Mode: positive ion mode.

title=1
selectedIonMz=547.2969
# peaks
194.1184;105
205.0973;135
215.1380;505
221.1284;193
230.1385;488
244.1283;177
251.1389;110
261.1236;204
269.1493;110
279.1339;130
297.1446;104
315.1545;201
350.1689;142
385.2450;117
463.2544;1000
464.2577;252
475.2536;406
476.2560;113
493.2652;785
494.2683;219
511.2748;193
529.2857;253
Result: Neutral losses: H2O to 529.2857, 2 H2O to 511.2748, 3 H2O to 493.2652, C6H10O5 to 385.2450. Likely formula C24H42N4O10 ([M+H]+, ion C24H43N4O10+). Elutes at 142 s.

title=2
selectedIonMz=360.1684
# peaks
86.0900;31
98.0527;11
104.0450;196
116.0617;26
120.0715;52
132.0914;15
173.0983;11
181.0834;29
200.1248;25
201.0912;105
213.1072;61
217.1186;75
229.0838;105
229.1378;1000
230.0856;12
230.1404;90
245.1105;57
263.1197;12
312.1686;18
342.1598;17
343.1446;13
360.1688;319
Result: Formula: undetermined. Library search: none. Elutes at 145 s.

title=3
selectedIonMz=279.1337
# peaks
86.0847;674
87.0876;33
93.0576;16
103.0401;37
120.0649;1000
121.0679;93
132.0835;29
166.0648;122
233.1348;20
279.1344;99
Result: Fragments with one fitting formula: 120.0649 C4H10NO3+. Candidate ion formulas, none certain: C14H19N2O4+ 0.82. Top candidate: [M+H]+ of C14H18N2O4. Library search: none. Elutes at 147 s.

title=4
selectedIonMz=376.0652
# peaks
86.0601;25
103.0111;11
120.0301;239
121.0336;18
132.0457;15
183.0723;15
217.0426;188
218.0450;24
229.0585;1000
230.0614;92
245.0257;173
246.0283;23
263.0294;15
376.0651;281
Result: Formula: undetermined. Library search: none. Elutes at 155 s.

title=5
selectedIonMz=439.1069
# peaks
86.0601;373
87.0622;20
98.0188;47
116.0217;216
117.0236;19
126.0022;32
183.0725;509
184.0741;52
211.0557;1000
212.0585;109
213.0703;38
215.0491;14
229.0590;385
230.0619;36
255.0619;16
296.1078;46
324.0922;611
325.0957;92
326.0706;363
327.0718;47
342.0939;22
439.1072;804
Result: Fragments with one fitting formula: 86.0601 C4H8NO+. Candidate ion formulas, none certain: C21H19N4O5S+ 0.10. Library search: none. Elutes at 156 s.

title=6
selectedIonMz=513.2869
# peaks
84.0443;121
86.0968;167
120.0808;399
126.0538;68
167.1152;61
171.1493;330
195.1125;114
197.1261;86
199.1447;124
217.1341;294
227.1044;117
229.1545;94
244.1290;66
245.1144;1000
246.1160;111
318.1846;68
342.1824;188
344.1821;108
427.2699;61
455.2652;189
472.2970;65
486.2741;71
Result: Fragments with one fitting formula: 120.0808 C8H10N+, 86.0968 C5H12N+, 84.0443 C4H6NO+. Possible markers: 120.0808 (phenylalanine immonium), 86.0968 (leucine or isoleucine immonium). Formula: undetermined. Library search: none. Elutes at 165 s.

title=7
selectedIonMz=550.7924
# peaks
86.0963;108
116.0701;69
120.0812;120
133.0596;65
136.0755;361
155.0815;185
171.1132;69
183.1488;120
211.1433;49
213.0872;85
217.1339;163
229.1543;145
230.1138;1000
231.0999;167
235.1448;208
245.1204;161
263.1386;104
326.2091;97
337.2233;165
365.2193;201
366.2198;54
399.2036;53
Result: Fragments with one fitting formula: 120.0812 C8H10N+, 116.0701 C5H10NO2+, 86.0963 C5H12N+. Formula: undetermined. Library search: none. Elutes at 165 s.

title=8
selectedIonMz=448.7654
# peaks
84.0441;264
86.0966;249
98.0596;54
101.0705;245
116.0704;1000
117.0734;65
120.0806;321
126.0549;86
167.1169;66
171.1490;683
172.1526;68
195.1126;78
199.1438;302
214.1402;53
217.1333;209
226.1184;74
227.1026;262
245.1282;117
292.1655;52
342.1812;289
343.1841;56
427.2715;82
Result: Fragments with one fitting formula: 120.0806 C8H10N+, 116.0704 C5H10NO2+, 84.0441 C4H6NO+. Possible markers: 120.0806 (phenylalanine immonium), 84.0441 (glutamate or glutamine fragment). Formula: undetermined. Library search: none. Elutes at 166 s.

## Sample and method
Study organism: Homo sapiens
Acquired on: maXis
Preparation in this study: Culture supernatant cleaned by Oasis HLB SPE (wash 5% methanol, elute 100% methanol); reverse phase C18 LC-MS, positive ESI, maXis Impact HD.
This injection: medium: tryptic soy broth; method: C18 reverse phase, positive ESI, maXis Impact HD; strain: Bacteroides sp. 1 1 6; setting: anaerobic; material: culture supernatant; extract: SPE, 100% methanol elution
Dataset: HMP cultures full set
